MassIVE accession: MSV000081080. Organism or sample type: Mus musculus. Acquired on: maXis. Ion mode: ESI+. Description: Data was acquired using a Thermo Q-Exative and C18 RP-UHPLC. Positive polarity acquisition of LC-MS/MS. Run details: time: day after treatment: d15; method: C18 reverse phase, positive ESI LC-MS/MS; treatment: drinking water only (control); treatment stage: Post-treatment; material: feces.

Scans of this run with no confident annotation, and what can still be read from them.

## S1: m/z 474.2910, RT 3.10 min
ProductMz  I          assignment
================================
118.084    18.6
139.087    29.6       C7H11N2O+
157.097    100.0      C7H13N2O2+
157.132    56.3
159.111    18.6
185.127    24.0
201.123    33.5       C9H17N2O3+
205.119    54.8       C8H17N2O4+
225.161    60.7       C12H21N2O2+
226.116    18.7
253.155    18.2       C13H21N2O3+
270.181    31.1       C13H24N3O3+
323.093    19.0
474.291    43.9       C21H40N5O7+ (precursor)
Interpretation: Best ion formula, uncertain: C21H40N5O7+. This spectrum alone may not be enough to confirm it. Estimated probability 0.66.

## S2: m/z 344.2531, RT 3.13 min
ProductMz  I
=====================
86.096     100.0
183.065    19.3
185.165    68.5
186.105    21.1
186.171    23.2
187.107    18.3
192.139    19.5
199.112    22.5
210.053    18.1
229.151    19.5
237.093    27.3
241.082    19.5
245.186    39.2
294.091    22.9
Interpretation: Ion formula C17H34N3O4+; adduct and structure open. This scan alone may not settle the call.

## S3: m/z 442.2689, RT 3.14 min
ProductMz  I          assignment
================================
131.053    13.3
177.053    14.0       C8H7N3O2+•
205.134    26.2       C12H17N2O+
206.117    97.7       C12H16NO2+
207.124    24.4       C12H17NO2+•
276.205    23.8       C16H26N3O+
277.191    34.6       C16H25N2O2+
297.075    53.7
298.079    13.0
314.077    29.9
357.097    100.0
428.168    30.0
440.235    12.5
442.264    30.0
Interpretation: Best ion formula, uncertain: C25H36N3O4+. Estimated probability 0.67.
Ranked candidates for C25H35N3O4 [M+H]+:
  NCCCCN(CCCNC(=O)CCc1ccc(O)cc1)C(=O)CCc1ccc(O)cc1 (in silico) (12%)
  O=C(CCc1ccc(O)cc1)NCCCCNCCCNC(=O)CCc1ccc(O)cc1 (in silico) (3%)
  not listed (85%)
